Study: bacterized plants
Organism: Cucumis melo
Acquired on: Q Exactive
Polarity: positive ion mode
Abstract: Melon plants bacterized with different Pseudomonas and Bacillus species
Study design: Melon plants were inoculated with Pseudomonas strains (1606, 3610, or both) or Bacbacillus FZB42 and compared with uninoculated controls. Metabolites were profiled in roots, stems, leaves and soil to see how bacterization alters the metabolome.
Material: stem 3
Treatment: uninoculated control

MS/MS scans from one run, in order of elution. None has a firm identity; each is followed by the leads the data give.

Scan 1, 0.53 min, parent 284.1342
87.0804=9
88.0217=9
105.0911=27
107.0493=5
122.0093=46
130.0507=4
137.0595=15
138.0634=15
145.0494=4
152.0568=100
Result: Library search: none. Formula: undetermined. Fragments with one fitting formula: 105.0911 C5H13O2+, 87.0804 C5H11O+.

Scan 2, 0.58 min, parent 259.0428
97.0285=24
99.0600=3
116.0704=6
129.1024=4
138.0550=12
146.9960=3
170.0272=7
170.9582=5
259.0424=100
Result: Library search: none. Formula: undetermined. Fragments with one fitting formula: 138.0550 C7H8NO2+, 97.0285 C5H5O2+.

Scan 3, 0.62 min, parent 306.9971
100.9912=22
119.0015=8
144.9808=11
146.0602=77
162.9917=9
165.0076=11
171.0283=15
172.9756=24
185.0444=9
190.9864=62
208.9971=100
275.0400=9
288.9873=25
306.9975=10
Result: Likely calcium adduct ion: CaC8H11O10+.

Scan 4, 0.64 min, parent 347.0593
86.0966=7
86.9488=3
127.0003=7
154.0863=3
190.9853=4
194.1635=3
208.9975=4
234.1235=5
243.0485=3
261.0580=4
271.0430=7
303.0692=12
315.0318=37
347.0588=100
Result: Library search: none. Formula: undetermined. Precursor loses CH4O to 315.0318, CO2 to 303.0692, C3H2O3 to 261.0580. Fragments with one fitting formula: 86.0966 C5H12N+.

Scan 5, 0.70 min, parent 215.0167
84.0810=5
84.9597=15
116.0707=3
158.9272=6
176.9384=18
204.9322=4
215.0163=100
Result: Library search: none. Formula: undetermined.

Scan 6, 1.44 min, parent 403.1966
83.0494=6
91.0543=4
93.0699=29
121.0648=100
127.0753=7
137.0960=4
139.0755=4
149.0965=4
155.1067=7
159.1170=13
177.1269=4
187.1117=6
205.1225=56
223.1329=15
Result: Likely formula C19H30O9 ([M+H]+, ion C19H31O9+).
Peak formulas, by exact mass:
  223.1329 = C13H19O3+
  205.1225 = C13H17O2+
  187.1117 = C13H15O+
  159.1170 = C12H15+
  155.1067 = C9H15O2+
  127.0753 = C7H11O2+
  121.0648 = C8H9O+
  93.0699 = C7H9+
  91.0543 = C7H7+
  83.0494 = C5H7O+

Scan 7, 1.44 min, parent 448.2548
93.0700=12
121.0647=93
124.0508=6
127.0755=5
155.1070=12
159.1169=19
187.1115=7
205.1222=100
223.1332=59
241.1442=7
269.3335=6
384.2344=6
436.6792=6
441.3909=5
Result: Tentative composition C21H38NO9+.
Peak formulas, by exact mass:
  241.1442 = C13H21O4+
  223.1332 = C13H19O3+
  205.1222 = C13H17O2+
  187.1115 = C13H15O+
  159.1169 = C12H15+
  155.1070 = C9H15O2+
  127.0755 = C7H11O2+
  121.0647 = C8H9O+
  93.0700 = C7H9+

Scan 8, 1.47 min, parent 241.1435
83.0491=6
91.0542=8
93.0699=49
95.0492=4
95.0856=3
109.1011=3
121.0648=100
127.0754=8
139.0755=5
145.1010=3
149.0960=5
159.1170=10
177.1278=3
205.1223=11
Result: Likely formula C13H20O4 ([M+H]+, ion C13H21O4+).
Peak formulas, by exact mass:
  205.1223 = C13H17O2+ (2 H2O lost)
  159.1170 = C12H15+ (CH6O4 lost)
  149.0960 = C10H13O+ (C3H8O3 lost)
  139.0755 = C8H11O2+
  127.0754 = C7H11O2+
  121.0648 = C8H9O+
  93.0699 = C7H9+
  91.0542 = C7H7+
  83.0491 = C5H7O+

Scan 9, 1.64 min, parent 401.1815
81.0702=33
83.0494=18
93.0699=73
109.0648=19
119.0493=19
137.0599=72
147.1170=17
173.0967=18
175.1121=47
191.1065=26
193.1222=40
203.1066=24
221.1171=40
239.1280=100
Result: Likely formula C19H28O9 ([M+H]+, ion C19H29O9+).
Peak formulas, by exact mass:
  239.1280 = C13H19O4+
  221.1171 = C13H17O3+
  203.1066 = C13H15O2+
  193.1222 = C12H17O2+
  191.1065 = C12H15O2+
  175.1121 = C12H15O+
  173.0967 = C12H13O+
  147.1170 = C11H15+
  137.0599 = C8H9O2+
  119.0493 = C8H7O+
  109.0648 = C7H9O+
  93.0699 = C7H9+
  83.0494 = C5H7O+
  81.0702 = C6H9+

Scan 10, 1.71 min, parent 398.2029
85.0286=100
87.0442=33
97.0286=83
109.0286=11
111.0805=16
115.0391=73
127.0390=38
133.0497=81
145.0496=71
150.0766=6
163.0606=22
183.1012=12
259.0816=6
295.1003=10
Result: [M+NH4]+ of C16H28O10; a weak lead is C=C(C)CCOC1OC(COC2OCC(O)C(O)C2O)C(O)C(O)C1O or something close to it. Likely class: Fatty Acyls.
Chance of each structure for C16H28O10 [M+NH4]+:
  C=C(C)CCOC1OC(COC2OCC(O)C(O)C2O)C(O)C(O)C1O (0.08)
  C=C(C)CCOC1OC(COC2OC(CO)C(O)C2O)C(O)C(O)C1O (0.05)
  CCC=CCOC1OC(COC2OCC(O)C(O)C2O)C(O)C(O)C1O (0.05)
  other (0.82)
Peak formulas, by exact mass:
  183.1012 = C10H15O3+
  163.0606 = C6H11O5+
  150.0766 = C5H12NO4+
  145.0496 = C6H9O4+
  133.0497 = C5H9O4+
  127.0390 = C6H7O3+
  115.0391 = C5H7O3+
  111.0805 = C7H11O+
  109.0286 = C6H5O2+
  97.0286 = C5H5O2+
  87.0442 = C4H7O2+
  85.0286 = C4H5O2+

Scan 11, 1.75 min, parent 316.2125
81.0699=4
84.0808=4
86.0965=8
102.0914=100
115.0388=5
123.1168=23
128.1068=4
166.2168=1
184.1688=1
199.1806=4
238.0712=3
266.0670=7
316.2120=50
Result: Likely formula C16H29NO5 ([M+H]+, ion C16H30NO5+).
Chance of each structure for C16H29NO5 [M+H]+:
  COC(=O)CCC(=O)OCCN1C(C)(C)CC(O)CC1(C)C (0.11)
  CC1(C)CC(OC(=O)CCCC(=O)O)CC(C)(C)N1CCO (in silico) (0.03)
  COC(=O)CCC(=O)OC1CC(C)(C)N(CCO)C(C)(C)C1 (in silico) (0.03)
  other (0.83)
Peak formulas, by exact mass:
  316.2120 = C16H30NO5+ (precursor)
  128.1068 = C7H14NO+
  123.1168 = C9H15+
  115.0388 = C5H7O3+
  102.0914 = C5H12NO+
  86.0965 = C5H12N+
  84.0808 = C5H10N+
  81.0699 = C6H9+

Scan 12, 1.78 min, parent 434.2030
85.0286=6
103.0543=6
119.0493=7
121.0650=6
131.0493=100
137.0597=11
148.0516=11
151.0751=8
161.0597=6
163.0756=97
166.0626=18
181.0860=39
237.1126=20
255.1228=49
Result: [M+NH4]+ of C19H28O10; a weak lead is COc1cc(C=CCO)ccc1OC(CO)COC1OC(CO)C(O)C(O)C1O or something close to it.
Chance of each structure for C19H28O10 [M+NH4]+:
  COc1cc(C=CCO)ccc1OC(CO)COC1OC(CO)C(O)C(O)C1O (0.28)
  COc1cc(C=CCOC(CO)COC2OC(CO)C(O)C(O)C2O)ccc1O (0.13)
  other (0.59)
Peak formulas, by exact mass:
  255.1228 = C13H19O5+
  237.1126 = C13H17O4+
  181.0860 = C10H13O3+
  166.0626 = C9H10O3+•
  163.0756 = C10H11O2+
  161.0597 = C10H9O2+
  151.0751 = C9H11O2+
  148.0516 = C9H8O2+•
  137.0597 = C8H9O2+
  131.0493 = C9H7O+
  121.0650 = C8H9O+
  119.0493 = C8H7O+
  103.0543 = C8H7+
  85.0286 = C4H5O2+

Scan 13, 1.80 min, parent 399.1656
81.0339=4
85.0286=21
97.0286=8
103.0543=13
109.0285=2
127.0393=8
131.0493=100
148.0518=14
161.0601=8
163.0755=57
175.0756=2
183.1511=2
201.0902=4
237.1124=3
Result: [M+H-H2O]+ of C19H28O10; a weak lead is COc1cc(C=CCO)ccc1OC(CO)COC1OC(CO)C(O)C(O)C1O or something close to it.
Chance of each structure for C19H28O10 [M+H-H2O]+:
  COc1cc(C=CCO)ccc1OC(CO)COC1OC(CO)C(O)C(O)C1O (0.14)
  COc1cc(C=CCOC(CO)COC2OC(CO)C(O)C(O)C2O)ccc1O (0.04)
  other (0.82)
Peak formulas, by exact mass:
  163.0755 = C10H11O2+
  161.0601 = C10H9O2+
  148.0518 = C9H8O2+•
  131.0493 = C9H7O+
  127.0393 = C6H7O3+
  103.0543 = C8H7+
  97.0286 = C5H5O2+
  85.0286 = C4H5O2+

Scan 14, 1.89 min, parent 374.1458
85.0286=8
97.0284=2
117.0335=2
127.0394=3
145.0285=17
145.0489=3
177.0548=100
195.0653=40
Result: [M+NH4]+ of C16H20O9; a weak lead is COc1cc(C=CC(=O)O)ccc1OC1OC(CO)C(O)C(O)C1O or something close to it. Likely class: Organooxygen compounds.
Chance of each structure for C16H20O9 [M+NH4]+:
  COc1cc(C=CC(=O)O)ccc1OC1OC(CO)C(O)C(O)C1O (0.61)
  Feruloyl Hexoside, COc1cc(C=CC(=O)OC2OC(CO)C(O)C(O)C2O)ccc1O (0.12)
  other (0.27)
Peak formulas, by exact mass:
  195.0653 = C10H11O4+
  177.0548 = C10H9O3+
  145.0285 = C9H5O2+
  85.0286 = C4H5O2+

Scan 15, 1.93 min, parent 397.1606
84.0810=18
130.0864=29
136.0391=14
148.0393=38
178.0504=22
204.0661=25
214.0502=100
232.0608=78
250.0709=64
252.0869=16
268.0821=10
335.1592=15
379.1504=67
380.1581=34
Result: Tentative composition C18H25N2O8+. A better scan would help confirm this.
Peak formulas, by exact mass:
  380.1581 = C18H24N2O7+•
  379.1504 = C18H23N2O7+ (H2O lost)
  335.1592 = C17H23N2O5+ (CH2O3 lost)
  268.0821 = C12H14NO6+
  252.0869 = C12H14NO5+
  250.0709 = C12H12NO5+
  232.0608 = C12H10NO4+
  214.0502 = C12H8NO3+
  204.0661 = C11H10NO3+
  178.0504 = C9H8NO3+
  148.0393 = C8H6NO2+
  136.0391 = C7H6NO2+
  130.0864 = C6H12NO2+
  84.0810 = C5H10N+

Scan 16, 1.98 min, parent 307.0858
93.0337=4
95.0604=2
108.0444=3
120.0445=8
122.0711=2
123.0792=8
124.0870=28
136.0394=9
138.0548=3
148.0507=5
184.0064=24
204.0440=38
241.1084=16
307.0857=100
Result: Likely Cc1cc(C)nc(NS(=O)(=O)c2ccc(NC=O)cc2)n1 (C13H14N4O3S, [M+H]+).
Chance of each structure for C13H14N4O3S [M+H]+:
  Cc1cc(C)nc(NS(=O)(=O)c2ccc(NC=O)cc2)n1 (0.73)
  other (0.27)
Peak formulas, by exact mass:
  307.0857 = C13H15N4O3S+ (precursor)
  241.1084 = C13H13N4O+ (H2O2S lost)
  204.0440 = C6H10N3O3S+
  184.0064 = C7H6NO3S+ (piece *S(=O)(=O)c1ccc(NC=O)cc1)
  148.0507 = C7H6N3O+
  138.0548 = C7H8NO2+
  136.0394 = C7H6NO2+
  124.0870 = C6H10N3+ (piece *Nc1nc(C)cc(C)n1)
  123.0792 = C6H9N3+•
  122.0711 = C6H8N3+ (piece *Nc1nc(C)cc(C)n1)
  120.0445 = C7H6NO+ (piece *c1ccc(NC=O)cc1)
  108.0444 = C6H6NO+
  95.0604 = C5H7N2+
  93.0337 = C6H5O+

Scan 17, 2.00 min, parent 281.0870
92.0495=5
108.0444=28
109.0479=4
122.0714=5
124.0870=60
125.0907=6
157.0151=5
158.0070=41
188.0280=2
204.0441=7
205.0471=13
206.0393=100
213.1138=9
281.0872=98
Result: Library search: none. Formula: undetermined. Fragments with one fitting formula: 124.0870 C6H10N3+, 122.0714 C6H8N3+, 108.0444 C6H6NO+.

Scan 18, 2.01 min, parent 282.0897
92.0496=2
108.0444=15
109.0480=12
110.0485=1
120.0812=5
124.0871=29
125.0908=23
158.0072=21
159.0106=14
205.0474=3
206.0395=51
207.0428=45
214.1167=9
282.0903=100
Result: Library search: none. Formula: undetermined. Fragments with one fitting formula: 124.0871 C6H10N3+, 120.0812 C8H10N+, 108.0444 C6H6NO+.

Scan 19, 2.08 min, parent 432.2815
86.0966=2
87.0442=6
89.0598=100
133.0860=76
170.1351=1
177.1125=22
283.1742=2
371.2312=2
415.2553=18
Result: Likely Nonaethylene glycol, OCCOCCOCCOCCOCCOCCOCCOCCOCCO (C18H38O10, [M+NH4]+).
Chance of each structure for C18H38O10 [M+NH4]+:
  Nonaethylene glycol, OCCOCCOCCOCCOCCOCCOCCOCCOCCO (0.88)
  other (0.12)
Peak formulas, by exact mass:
  415.2553 = C18H39O10+ (NH3 lost)
  177.1125 = C8H17O4+ (piece *CCOCCOCCOCCO)
  133.0860 = C6H13O3+ (piece *CCOCCOCCO)
  89.0598 = C4H9O2+ (piece *CCOCCO)
  87.0442 = C4H7O2+

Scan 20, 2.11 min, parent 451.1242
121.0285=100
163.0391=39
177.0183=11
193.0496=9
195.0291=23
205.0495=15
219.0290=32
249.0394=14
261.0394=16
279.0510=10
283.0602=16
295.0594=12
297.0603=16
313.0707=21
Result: [M+H]+ of C21H22O11; best candidate, uncertain: 6C-glucosyl-2-hydroxynaringenin, O=C(CC(=O)c1c(O)cc(O)c(C2OC(CO)C(O)C(O)C2O)c1O)c1ccc(O)cc1.
Chance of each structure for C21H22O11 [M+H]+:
  6C-glucosyl-2-hydroxynaringenin, O=C(CC(=O)c1c(O)cc(O)c(C2OC(CO)C(O)C(O)C2O)c1O)c1ccc(O)cc1 (0.56)
  O=C1CC(O)(c2ccc(O)cc2)Oc2c1c(O)cc(O)c2C1OC(CO)C(O)C(O)C1O (0.05)
  other (0.39)
Peak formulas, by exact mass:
  313.0707 = C17H13O6+
  297.0603 = C13H13O8+
  283.0602 = C16H11O5+
  279.0510 = C13H11O7+
  261.0394 = C13H9O6+
  249.0394 = C12H9O6+
  219.0290 = C11H7O5+
  205.0495 = C11H9O4+
  195.0291 = C9H7O5+
  193.0496 = C10H9O4+
  177.0183 = C9H5O4+
  163.0391 = C9H7O3+
  121.0285 = C7H5O2+

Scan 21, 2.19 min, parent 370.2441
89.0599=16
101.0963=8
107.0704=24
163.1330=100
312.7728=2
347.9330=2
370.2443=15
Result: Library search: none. Formula candidates: C16H36NO8+ (score 0.87, explains 89%). If right, neutral C16H32O8, [M+NH4]+. If C16H36NO8+: peaks explained: 163.1330 C8H19O3+, 107.0704 C4H11O3+, 101.0963 C6H13O+, 89.0599 C4H9O2+.

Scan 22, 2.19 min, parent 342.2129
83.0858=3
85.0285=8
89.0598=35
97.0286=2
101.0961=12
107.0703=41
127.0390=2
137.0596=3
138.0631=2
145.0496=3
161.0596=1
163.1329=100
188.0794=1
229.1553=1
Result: Likely CCCCOCCOCCOC1OC(CO)C(O)C(O)C1O or a close isomer (C14H28O8, [M+NH4]+).
Chance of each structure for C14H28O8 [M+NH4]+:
  CCCCOCCOCCOC1OC(CO)C(O)C(O)C1O (0.74)
  other (0.26)
Peak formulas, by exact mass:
  163.1329 = C8H19O3+
  107.0703 = C4H11O3+
  101.0961 = C6H13O+
  89.0598 = C4H9O2+
  85.0285 = C4H5O2+

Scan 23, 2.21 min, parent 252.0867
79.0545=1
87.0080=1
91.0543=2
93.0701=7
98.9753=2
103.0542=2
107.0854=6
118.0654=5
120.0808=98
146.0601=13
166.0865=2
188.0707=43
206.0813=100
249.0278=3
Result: Likely n-carboxyacetyl-d-phenylalanine, O=C(O)CC(=O)NC(Cc1ccccc1)C(=O)O (C12H13NO5, [M+H]+).
Chance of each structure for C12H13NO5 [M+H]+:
  n-carboxyacetyl-d-phenylalanine, O=C(O)CC(=O)NC(Cc1ccccc1)C(=O)O (0.75)
  other (0.25)
Peak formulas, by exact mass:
  206.0813 = C11H12NO3+ (CH2O2 lost)
  188.0707 = C11H10NO2+ (CH2O2 + H2O lost)
  146.0601 = C9H8NO+
  120.0808 = C8H10N+ phenylalanine immonium
  118.0654 = C8H8N+
  107.0854 = C8H11+
  93.0701 = C7H9+ (piece *Cc1ccccc1)

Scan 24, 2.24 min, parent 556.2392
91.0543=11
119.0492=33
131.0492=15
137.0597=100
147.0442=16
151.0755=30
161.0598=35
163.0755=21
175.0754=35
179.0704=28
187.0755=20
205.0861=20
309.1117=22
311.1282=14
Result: [M+NH4]+ of C26H34O12; a weak lead is COc1cc(C(OC2OC(CO)C(O)C(O)C2O)C(CO)Oc2ccc(C=CCO)cc2OC)ccc1O or something close to it.
Chance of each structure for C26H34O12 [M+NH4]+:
  Citrusin A, COc1cc(C=CCO)ccc1OC(CO)C(O)c1ccc(OC2OC(CO)C(O)C(O)C2O)c(OC)c1 (0.30)
  COc1ccc(C(OC2OC(CO)C(O)C(O)C2O)C(CO)Oc2ccc(C=CCO)cc2OC)cc1O (0.13)
  COc1cc(C(OC2OC(CO)C(O)C(O)C2O)C(CO)Oc2ccc(C=CCO)cc2OC)ccc1O (0.11)
  COc1cc(C(O)C(CO)Oc2ccc(C=CCOC3OC(CO)C(O)C(O)C3O)cc2OC)ccc1O (0.07)
  COc1cc(C(O)C(COC2OC(CO)C(O)C(O)C2O)Oc2ccc(C=CCO)cc2OC)ccc1O (0.07)
  other (0.32)
Peak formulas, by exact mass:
  205.0861 = C12H13O3+
  187.0755 = C12H11O2+
  179.0704 = C10H11O3+
  175.0754 = C11H11O2+
  163.0755 = C10H11O2+
  161.0598 = C10H9O2+
  151.0755 = C9H11O2+
  147.0442 = C9H7O2+
  137.0597 = C8H9O2+
  131.0492 = C9H7O+
  119.0492 = C8H7O+
  91.0543 = C7H7+

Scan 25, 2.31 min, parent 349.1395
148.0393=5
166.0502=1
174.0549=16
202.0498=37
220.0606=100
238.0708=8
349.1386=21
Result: Likely formula C17H20N2O6 ([M+H]+, ion C17H21N2O6+).
Peak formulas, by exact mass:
  349.1386 = C17H21N2O6+ (precursor)
  238.0708 = C11H12NO5+
  220.0606 = C11H10NO4+
  202.0498 = C11H8NO3+
  174.0549 = C10H8NO2+
  148.0393 = C8H6NO2+

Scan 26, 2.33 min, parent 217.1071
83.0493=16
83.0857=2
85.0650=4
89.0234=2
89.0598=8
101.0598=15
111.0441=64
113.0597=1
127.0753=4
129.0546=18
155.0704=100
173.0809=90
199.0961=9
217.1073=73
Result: [M+H]+ of C10H16O5; best candidate, uncertain: Lactone G (AA-DEG), O=C1CCCCC(=O)OCCOCCO1.
Chance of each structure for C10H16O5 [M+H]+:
  Lactone G (AA-DEG), O=C1CCCCC(=O)OCCOCCO1 (0.62)
  other (0.38)
Peak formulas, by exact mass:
  217.1073 = C10H17O5+ (precursor)
  199.0961 = C10H15O4+ (H2O lost)
  173.0809 = C8H13O4+ (C2H4O lost)
  155.0704 = C8H11O3+ (C2H6O2 lost)
  129.0546 = C6H9O3+ (C4H8O2 lost)
  127.0753 = C7H11O2+ (C3H6O3 lost)
  111.0441 = C6H7O2+
  101.0598 = C5H9O2+
  89.0598 = C4H9O2+
  83.0493 = C5H7O+

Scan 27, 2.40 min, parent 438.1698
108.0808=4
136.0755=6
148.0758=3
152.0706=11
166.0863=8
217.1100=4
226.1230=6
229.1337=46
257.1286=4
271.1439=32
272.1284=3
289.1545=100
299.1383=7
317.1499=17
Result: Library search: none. Formula candidates: C20H28N3O6S+ (score 0.77, explains 100%). If right, neutral C20H27N3O6S, [M+H]+. If C20H28N3O6S+: main product ions: 317.1499 C17H21N2O4+, 299.1383 C17H19N2O3+, 289.1545 C16H21N2O3+, 271.1439 C16H19N2O2+, 229.1337 C14H17N2O+, 166.0863 C9H12NO2+, 152.0706 C8H10NO2+, 136.0755 C8H10NO+.

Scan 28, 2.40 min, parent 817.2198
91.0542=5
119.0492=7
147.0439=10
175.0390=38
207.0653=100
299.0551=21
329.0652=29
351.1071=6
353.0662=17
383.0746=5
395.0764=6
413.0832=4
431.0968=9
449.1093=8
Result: [M+H]+ of C38H40O20; a weak lead is 7-O-(6-sinapoylglucosyl)isoorientin, COc1cc(C=CC(=O)OCC2OC(Oc3cc4oc(-c5ccc(O)c(O)c5)cc(=O)c4c(O)c3C3OC(CO)C(O)C(O)C3O)C(O)C(O)C2O)cc(OC)c1O or something close to it. Likely class: Flavonoids.
Chance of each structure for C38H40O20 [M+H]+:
  7-O-(6-sinapoylglucosyl)isoorientin, COc1cc(C=CC(=O)OCC2OC(Oc3cc4oc(-c5ccc(O)c(O)c5)cc(=O)c4c(O)c3C3OC(CO)C(O)C(O)C3O)C(O)C(O)C2O)cc(OC)c1O (0.27)
  other (0.73)
Peak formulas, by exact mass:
  449.1093 = C21H21O11+
  431.0968 = C21H19O10+
  395.0764 = C21H15O8+
  353.0662 = C19H13O7+
  351.1071 = C17H19O8+
  329.0652 = C17H13O7+
  299.0551 = C16H11O6+
  207.0653 = C11H11O4+
  175.0390 = C10H7O3+
  147.0439 = C9H7O2+
  119.0492 = C8H7O+
  91.0542 = C7H7+

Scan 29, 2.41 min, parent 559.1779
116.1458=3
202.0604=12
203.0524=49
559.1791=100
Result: Likely formula C26H32O12 ([M+Na]+, ion C26H32NaO12+). A better scan would help confirm this.
Peak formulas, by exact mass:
  559.1791 = C26H32NaO12+ (precursor)
  203.0524 = C6H12NaO6+
  202.0604 = C10H11NaO3+•
